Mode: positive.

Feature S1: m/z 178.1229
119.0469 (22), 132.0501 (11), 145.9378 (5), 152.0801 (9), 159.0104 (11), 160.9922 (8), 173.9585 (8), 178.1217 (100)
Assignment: The ion is C11H16NO+. This scan alone may not settle the call. Retention time: 184 s.

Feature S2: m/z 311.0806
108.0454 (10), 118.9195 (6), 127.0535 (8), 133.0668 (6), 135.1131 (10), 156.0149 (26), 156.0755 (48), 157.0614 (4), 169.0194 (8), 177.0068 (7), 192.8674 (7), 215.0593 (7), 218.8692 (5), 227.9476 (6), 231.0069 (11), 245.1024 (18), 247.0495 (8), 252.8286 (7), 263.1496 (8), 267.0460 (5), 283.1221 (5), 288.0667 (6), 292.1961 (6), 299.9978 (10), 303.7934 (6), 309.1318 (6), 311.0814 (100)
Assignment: Tentatively Sulfadimethoxine, COc1cc(NS(=O)(=O)c2ccc(N)cc2)nc(OC)n1 (C12H14N4O4S, [M+H]+). Retention time: 215 s.

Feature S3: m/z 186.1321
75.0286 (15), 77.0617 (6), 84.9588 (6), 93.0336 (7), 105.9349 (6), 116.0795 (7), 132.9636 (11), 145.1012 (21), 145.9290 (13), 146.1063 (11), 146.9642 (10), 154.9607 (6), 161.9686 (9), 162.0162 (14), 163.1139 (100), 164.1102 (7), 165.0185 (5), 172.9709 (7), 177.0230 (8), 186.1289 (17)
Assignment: No formula scored well. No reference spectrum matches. Retention time: 219 s.

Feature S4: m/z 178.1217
97.9919 (14), 107.0858 (5, C8H11+ (loss of C3H5NO)), 115.0553 (8), 119.0498 (40, C8H7O+ (loss of C3H9N)), 140.9985 (7), 147.9623 (7), 178.1216 (100, C11H16NO+ (precursor))
Assignment: Tentative composition C11H16NO+. Retention time: 238 s.

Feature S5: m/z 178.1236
91.0546 (5, C7H7+ (loss of C4H9NO)), 114.9750 (8), 119.0484 (23, C8H7O+ (loss of C3H9N)), 137.0953 (8, C9H13O+ (loss of C2H3N)), 140.9972 (6), 153.9584 (8), 162.0058 (8), 178.1225 (100, C11H16NO+ (precursor))
Assignment: The ion is C11H16NO+. This scan alone may not settle the call. Retention time: 238 s.

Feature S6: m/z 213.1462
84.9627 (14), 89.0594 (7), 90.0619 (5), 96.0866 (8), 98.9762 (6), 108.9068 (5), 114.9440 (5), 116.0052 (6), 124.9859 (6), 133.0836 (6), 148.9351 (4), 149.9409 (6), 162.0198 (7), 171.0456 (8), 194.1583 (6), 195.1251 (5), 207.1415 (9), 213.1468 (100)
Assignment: The ion is C10H22NaO3+. Another ion of the same compound would help confirm this. Retention time: 240 s.

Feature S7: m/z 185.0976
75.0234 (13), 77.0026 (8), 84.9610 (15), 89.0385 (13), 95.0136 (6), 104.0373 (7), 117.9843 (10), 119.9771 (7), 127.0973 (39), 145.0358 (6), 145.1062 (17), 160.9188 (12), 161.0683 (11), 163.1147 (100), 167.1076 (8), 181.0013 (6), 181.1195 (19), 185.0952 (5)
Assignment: Tentative composition C8H18NaOS+. Another ion of the same compound would help confirm this. Much of the strong signal is not assigned to this ion. Retention time: 244 s.

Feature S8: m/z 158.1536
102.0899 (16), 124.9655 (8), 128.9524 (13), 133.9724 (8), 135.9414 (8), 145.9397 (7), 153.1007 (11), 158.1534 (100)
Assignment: Tentative composition C9H20NO+. Retention time: 268 s.

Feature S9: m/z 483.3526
101.0886 (7), 117.0900 (100, C6H13O2+), 135.0967 (10), 157.0926 (7), 175.1336 (52, C9H19O3+), 176.1437 (10), 196.8637 (6), 225.0742 (8), 226.9114 (7), 233.1697 (36), 234.8246 (6), 249.9590 (9), 251.1898 (6), 252.1907 (9), 309.2256 (16, C15H33O6+), 339.2165 (8), 362.2258 (8), 363.1312 (7), 417.0239 (6), 417.1261 (8), 419.0258 (9), 435.2701 (7), 436.9970 (6), 442.0225 (6), 459.0138 (9), 467.3634 (8), 480.3296 (10), 483.3493 (16, C24H51O9+ (precursor))
Assignment: Likely PPG (8), CC(O)COC(C)COC(C)COC(C)COC(C)COC(C)COC(C)COC(C)CO (C24H50O9, [M+H]+). Class: Organooxygen compounds. Retention time: 270 s.
Possible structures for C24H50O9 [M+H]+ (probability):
- PPG (8), CC(O)COC(C)COC(C)COC(C)COC(C)COC(C)COC(C)COC(C)CO, p=0.83
- CC(O)COC(C)COC(C)COC(C)COCC(C)OCC(C)OCC(C)OCC(C)O, p=0.06
- something else, p=0.11

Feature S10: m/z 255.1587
111.0805 (8, C7H11O+), 113.0617 (6), 135.0764 (7), 135.1195 (10), 137.0591 (7, C8H9O2+), 137.0954 (9, C9H13O+), 151.1433 (8), 153.0920 (6), 170.9592 (5), 175.1506 (7), 181.1537 (6), 186.1041 (9), 191.1390 (8), 193.1564 (7), 195.1365 (100, C12H19O2+ (loss of C2H4O2)), 195.9098 (6), 196.0682 (5), 196.1337 (12), 206.9942 (9), 213.1082 (6), 226.9062 (9), 229.9507 (8), 239.1490 (14)
Assignment: Likely formula C14H22O4 ([M+H]+, ion C14H23O4+). This scan alone may not settle the call. Retention time: 276 s.

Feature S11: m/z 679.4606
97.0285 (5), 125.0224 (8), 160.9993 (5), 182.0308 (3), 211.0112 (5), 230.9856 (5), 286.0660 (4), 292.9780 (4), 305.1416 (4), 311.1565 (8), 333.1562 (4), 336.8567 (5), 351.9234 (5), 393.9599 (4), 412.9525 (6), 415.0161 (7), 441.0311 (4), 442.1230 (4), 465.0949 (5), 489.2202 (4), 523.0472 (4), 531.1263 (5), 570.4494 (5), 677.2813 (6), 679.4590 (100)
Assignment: Tentative composition C33H68NaO12+. Another ion of the same compound would help confirm this. Retention time: 320 s.

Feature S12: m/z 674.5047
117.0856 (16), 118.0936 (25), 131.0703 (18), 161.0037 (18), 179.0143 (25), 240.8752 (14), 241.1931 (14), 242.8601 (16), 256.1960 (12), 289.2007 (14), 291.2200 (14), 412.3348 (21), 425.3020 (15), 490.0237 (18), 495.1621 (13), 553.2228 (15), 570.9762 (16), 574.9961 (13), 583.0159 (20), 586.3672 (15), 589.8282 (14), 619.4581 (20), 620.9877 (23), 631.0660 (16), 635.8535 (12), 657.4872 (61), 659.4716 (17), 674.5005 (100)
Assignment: The ion is C33H72NO12+. This scan alone may not settle the call. Retention time: 322 s.

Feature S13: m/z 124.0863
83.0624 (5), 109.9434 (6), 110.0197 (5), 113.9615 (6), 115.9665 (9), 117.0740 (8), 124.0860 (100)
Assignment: Tentative composition C6H10N3+. This scan alone may not settle the call. Retention time: 326 s.

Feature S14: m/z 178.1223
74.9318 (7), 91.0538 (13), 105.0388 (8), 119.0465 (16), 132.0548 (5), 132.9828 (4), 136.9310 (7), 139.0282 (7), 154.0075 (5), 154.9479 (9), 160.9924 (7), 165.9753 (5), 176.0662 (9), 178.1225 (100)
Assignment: Tentative composition C11H16NO+. Retention time: 327 s.

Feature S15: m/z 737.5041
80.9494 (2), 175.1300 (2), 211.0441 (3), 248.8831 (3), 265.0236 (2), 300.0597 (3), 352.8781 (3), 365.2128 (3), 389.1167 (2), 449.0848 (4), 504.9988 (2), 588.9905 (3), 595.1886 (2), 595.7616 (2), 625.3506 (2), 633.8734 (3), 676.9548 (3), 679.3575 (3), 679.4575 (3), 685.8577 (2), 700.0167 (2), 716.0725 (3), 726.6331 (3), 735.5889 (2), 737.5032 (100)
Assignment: Tentative composition C36H74NaO13+. Another ion of the same compound would help confirm this. Retention time: 336 s.

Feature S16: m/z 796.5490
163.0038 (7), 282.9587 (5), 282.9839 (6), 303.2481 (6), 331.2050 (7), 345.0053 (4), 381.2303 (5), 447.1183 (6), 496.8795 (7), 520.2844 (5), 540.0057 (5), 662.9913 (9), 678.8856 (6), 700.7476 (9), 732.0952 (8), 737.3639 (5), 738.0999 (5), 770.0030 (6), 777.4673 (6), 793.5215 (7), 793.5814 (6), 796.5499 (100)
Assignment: Tentative composition C42H80NNaO9P+. Another ion of the same compound would help confirm this. Retention time: 351 s.

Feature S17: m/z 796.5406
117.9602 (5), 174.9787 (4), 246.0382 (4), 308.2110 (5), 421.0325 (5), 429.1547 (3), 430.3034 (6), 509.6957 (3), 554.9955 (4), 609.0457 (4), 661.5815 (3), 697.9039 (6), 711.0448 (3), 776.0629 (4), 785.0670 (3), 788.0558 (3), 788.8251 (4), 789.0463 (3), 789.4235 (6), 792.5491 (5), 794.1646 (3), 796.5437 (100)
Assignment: Tentative composition C42H80NNaO9P+. Another ion of the same compound would help confirm this. Retention time: 352 s.

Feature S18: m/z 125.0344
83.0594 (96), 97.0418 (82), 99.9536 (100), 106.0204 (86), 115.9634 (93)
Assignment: Likely formula C5H4N2O2 ([M+H]+, ion C5H5N2O2+). Retention time: 355 s.

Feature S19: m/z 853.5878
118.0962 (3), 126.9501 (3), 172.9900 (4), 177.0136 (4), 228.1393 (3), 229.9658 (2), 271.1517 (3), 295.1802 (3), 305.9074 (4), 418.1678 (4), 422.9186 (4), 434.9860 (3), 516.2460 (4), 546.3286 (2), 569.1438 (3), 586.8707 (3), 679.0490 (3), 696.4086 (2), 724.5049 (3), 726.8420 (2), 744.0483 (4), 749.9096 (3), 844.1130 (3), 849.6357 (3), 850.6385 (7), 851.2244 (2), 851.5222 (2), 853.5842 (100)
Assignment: Tentative composition C42H86NaO15+. Another ion of the same compound would help confirm this. Retention time: 365 s.

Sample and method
Acquired on: maXis
Study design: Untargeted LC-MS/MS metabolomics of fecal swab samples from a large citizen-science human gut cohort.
Run type: blank
Title: AmericanGut3K dataset
